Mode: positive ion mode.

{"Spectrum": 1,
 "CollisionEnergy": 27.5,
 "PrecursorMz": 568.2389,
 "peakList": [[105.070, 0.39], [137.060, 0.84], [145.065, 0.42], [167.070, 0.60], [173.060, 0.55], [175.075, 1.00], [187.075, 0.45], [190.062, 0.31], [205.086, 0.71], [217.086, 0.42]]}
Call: [M+NH4]+ of C27H34O12; a weak lead is Isoeucommin A, COc1cc(C2OCC3C(c4cc(OC)c(O)c(OC)c4)OCC23)ccc1OC1OC(CO)C(O)C(O)C1O or something close to it. Confidence 0.52.
Peaks: 217.086 = C13H13O3+; 205.086 = C12H13O3+; 190.062 = C11H10O3+•; 187.075 = C12H11O2+; 175.075 = C11H11O2+; 173.060 = C11H9O2+; 167.070 = C9H11O3+; 145.065 = C10H9O+; 137.060 = C8H9O2+; 105.070 = C8H9+
Candidates for C27H34O12 [M+NH4]+, with the chance of each: Eucommin A, COc1cc(C2OCC3C(c4cc(OC)c(OC5OC(CO)C(O)C(O)C5O)c(OC)c4)OCC23)ccc1O (0.16); Isoeucommin A, COc1cc(C2OCC3C(c4cc(OC)c(O)c(OC)c4)OCC23)ccc1OC1OC(CO)C(O)C(O)C1O (0.08); other (0.76)

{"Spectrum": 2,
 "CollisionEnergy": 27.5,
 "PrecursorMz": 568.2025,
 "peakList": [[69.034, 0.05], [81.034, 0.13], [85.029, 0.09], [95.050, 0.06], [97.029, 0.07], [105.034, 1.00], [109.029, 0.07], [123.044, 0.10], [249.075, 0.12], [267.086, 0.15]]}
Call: [M+NH4]+ of C26H30O13; a weak lead is O=C(OCC1OC(OC2OC(COC(=O)c3ccccc3)C(O)C(O)C2O)C(O)C(O)C1O)c1ccccc1 or something close to it. Likely class: Organooxygen compounds. Confidence 0.52.
Peaks: 267.086 = C13H15O6+; 249.075 = C13H13O5+; 123.044 = C7H7O2+; 109.029 = C6H5O2+; 105.034 = C7H5O+; 97.029 = C5H5O2+; 95.050 = C6H7O+; 85.029 = C4H5O2+; 81.034 = C5H5O+; 69.034 = C4H5O+
Candidates for C26H30O13 [M+NH4]+, with the chance of each: O=C(OCC1OC(OC2OC(COC(=O)c3ccccc3)C(O)C(O)C2O)C(O)C(O)C1O)c1ccccc1 (0.33); O=C(OCC1OC(OCC2OC(OC(=O)c3ccccc3)C(O)C(O)C2O)C(O)C(O)C1O)c1ccccc1 (0.27); O=C(OCC1OC(OC2(CO)OC(COC(=O)c3ccccc3)C(O)C2O)C(O)C(O)C1O)c1ccccc1 (0.04); other (0.36)

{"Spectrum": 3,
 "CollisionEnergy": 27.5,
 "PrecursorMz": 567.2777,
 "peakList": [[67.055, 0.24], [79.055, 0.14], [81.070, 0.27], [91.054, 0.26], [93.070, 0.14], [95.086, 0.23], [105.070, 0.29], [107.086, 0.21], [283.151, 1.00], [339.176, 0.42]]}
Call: Low-mass fragments fit 107.086 C8H11+, 105.070 C8H9+, 95.086 C7H11+, 93.070 C7H9+, 91.054 C7H7+, 81.070 C6H9+, 79.055 C6H7+. Possible markers: 91.054 (benzyl or tropylium).

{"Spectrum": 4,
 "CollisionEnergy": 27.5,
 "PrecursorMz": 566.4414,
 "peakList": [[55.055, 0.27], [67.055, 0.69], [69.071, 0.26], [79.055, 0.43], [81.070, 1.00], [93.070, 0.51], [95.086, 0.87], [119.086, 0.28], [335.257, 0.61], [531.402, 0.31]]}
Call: Best ion formula, uncertain: C33H60NO6+.
Peaks: 335.257 = C21H35O3+; 119.086 = C9H11+; 95.086 = C7H11+; 93.070 = C7H9+; 81.070 = C6H9+; 79.055 = C6H7+; 69.071 = C5H9+; 67.055 = C5H7+; 55.055 = C4H7+

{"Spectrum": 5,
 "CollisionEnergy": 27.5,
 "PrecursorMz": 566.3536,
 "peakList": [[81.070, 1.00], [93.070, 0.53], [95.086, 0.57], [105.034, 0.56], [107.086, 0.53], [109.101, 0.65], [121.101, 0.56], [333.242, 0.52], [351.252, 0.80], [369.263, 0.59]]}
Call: Low-mass fragments fit 121.101 C9H13+, 109.101 C8H13+, 107.086 C8H11+, 95.086 C7H11+, 93.070 C7H9+, 81.070 C6H9+.

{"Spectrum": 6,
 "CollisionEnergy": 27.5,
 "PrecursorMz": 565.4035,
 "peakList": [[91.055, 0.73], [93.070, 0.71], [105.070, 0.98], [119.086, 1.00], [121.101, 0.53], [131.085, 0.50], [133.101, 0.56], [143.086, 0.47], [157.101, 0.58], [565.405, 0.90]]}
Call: [M+H]+ of C40H52O2; a weak lead is CC(C#CC1=C(C)CC(O)CC1(C)C)=CC=CC(C)=CC=CC=C(C)C=CC=C(C)C#CC1C(C)=CC(O)CC1(C)C or something close to it. Likely class: Prenol lipids. Confidence 0.50.
Peaks: 565.405 = C40H53O2+ precursor; 157.101 = C12H13+; 143.086 = C11H11+; 133.101 = C10H13+; 131.085 = C10H11+; 121.101 = C9H13+; 119.086 = C9H11+; 105.070 = C8H9+; 93.070 = C7H9+; 91.055 = C7H7+
Candidates, with the chance of each: violaxanthin, CC(C=CC=C(C)C=CC12OC1(C)CC(O)CC2(C)C)=CC=CC=C(C)C=CC=C(C)C=CC12OC1(C)CC(O)CC2(C)C as [M+H-2H2O]+ (0.05); CC(C#CC1=C(C)CC(O)CC1(C)C)=CC=CC(C)=CC=CC=C(C)C=CC=C(C)C#CC1C(C)=CC(O)CC1(C)C as [M+H]+ (0.05); other (0.90)

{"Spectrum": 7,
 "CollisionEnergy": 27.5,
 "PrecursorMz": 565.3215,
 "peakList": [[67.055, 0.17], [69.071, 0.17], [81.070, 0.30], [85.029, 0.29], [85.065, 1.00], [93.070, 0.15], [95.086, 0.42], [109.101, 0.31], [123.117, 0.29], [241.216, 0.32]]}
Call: Best ion formula, uncertain: C27H49O12+. Confidence 0.82.
Peaks: 241.216 = C15H29O2+; 123.117 = C9H15+; 109.101 = C8H13+; 95.086 = C7H11+; 93.070 = C7H9+; 85.065 = C5H9O+; 85.029 = C4H5O2+; 81.070 = C6H9+; 69.071 = C5H9+; 67.055 = C5H7+

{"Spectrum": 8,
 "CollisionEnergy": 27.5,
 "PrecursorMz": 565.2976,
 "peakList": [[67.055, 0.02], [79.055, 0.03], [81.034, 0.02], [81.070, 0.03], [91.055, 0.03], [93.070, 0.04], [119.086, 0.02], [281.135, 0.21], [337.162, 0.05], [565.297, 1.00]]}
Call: Formula candidates: C28H46NaO10+ (score 0.24, explains 92%). Low-mass fragments fit 119.086 C9H11+, 93.070 C7H9+, 91.055 C7H7+, 81.070 C6H9+, 81.034 C5H5O+, 79.055 C6H7+, 67.055 C5H7+.

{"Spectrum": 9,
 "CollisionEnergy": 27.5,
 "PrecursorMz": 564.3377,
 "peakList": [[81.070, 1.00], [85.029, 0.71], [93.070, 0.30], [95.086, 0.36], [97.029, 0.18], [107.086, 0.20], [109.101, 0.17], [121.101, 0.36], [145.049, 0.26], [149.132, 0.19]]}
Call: [M+NH4]+ of C27H46O11; a weak lead is CC(C)=CCCC(C)=CCCC(C)=CCOC1OC(CO)C(OC2OC(CO)C(O)C(O)C2O)C(O)C1O or something close to it. Confidence 0.50.
Peaks: 149.132 = C11H17+; 145.049 = C6H9O4+; 121.101 = C9H13+; 109.101 = C8H13+; 107.086 = C8H11+; 97.029 = C5H5O2+; 95.086 = C7H11+; 93.070 = C7H9+; 85.029 = C4H5O2+; 81.070 = C6H9+
Candidates for C27H46O11 [M+NH4]+, with the chance of each: CC(C)=CCCC(C)=CCCC(C)=CCOC1OC(CO)C(OC2OC(CO)C(O)C(O)C2O)C(O)C1O (0.16); CC(C)=CCCC(C)=CCCC(C)=CCOC1OC(COC2OC(CO)C(O)C(O)C2O)C(O)C(O)C1O (in silico) (0.04); other (0.80)

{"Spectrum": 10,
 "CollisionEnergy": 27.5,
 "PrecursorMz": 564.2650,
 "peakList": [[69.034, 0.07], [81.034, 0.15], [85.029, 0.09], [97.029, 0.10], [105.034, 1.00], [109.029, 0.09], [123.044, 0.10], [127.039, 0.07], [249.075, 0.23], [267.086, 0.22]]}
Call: Best ion formula, uncertain: C25H42NO13+. Confidence 0.52.
Peaks: 267.086 = C13H15O6+; 249.075 = C13H13O5+; 127.039 = C6H7O3+; 123.044 = C7H7O2+; 109.029 = C6H5O2+; 105.034 = C7H5O+; 97.029 = C5H5O2+; 85.029 = C4H5O2+; 81.034 = C5H5O+; 69.034 = C4H5O+

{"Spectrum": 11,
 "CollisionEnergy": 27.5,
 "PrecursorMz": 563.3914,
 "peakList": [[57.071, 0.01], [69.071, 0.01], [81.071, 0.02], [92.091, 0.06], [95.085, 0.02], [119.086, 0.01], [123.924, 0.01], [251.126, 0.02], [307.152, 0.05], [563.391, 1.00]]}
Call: Low-mass fragments fit 95.085 C7H11+, 81.071 C6H9+.

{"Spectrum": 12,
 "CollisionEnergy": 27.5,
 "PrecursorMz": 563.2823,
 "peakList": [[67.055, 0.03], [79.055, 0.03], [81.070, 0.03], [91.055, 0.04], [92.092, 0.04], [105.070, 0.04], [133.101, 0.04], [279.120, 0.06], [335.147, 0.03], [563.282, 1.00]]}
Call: Best ion formula, uncertain: C28H44NaO10+. Confidence 0.81.
Peaks: 563.282 = C28H44NaO10+ precursor; 335.147 = C16H24NaO6+; 279.120 = C13H20NaO5+; 133.101 = C10H13+; 105.070 = C8H9+; 91.055 = C7H7+; 81.070 = C6H9+; 79.055 = C6H7+; 67.055 = C5H7+

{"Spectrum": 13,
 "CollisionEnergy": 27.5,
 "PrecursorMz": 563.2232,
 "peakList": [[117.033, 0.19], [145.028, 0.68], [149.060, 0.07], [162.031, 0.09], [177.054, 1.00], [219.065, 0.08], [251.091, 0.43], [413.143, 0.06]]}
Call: Best ion formula, uncertain: C27H35N2O11+. Confidence 0.57.
Peaks: 219.065 = C12H11O4+; 177.054 = C10H9O3+; 149.060 = C9H9O2+; 145.028 = C9H5O2+; 117.033 = C8H5O+

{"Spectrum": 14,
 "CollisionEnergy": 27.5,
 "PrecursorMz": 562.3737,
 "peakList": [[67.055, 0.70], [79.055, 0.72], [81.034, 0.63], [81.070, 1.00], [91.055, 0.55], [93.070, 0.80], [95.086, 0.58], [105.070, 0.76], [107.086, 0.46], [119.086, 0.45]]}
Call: Best ion formula, uncertain: C32H52NO7+. Confidence 0.63.
Peaks: 119.086 = C9H11+; 107.086 = C8H11+; 105.070 = C8H9+; 95.086 = C7H11+; 93.070 = C7H9+; 91.055 = C7H7+; 81.070 = C6H9+; 81.034 = C5H5O+; 79.055 = C6H7+; 67.055 = C5H7+

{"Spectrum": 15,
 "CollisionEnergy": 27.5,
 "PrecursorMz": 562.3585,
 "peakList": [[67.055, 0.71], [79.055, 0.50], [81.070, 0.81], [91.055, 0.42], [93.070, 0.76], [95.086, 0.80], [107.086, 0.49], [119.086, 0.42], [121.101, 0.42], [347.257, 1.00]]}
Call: Likely formula C28H48O10 ([M+NH4]+, ion C28H52NO10+). Confidence 0.75.
Peaks: 121.101 = C9H13+; 119.086 = C9H11+; 107.086 = C8H11+; 95.086 = C7H11+; 93.070 = C7H9+; 91.055 = C7H7+; 81.070 = C6H9+; 79.055 = C6H7+; 67.055 = C5H7+

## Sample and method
Species named by the depositors: Prunus persica
Acquired on: Q Exactive
Project: Reference metabolome of Prunus persica, several tissues, redundant spectra removed
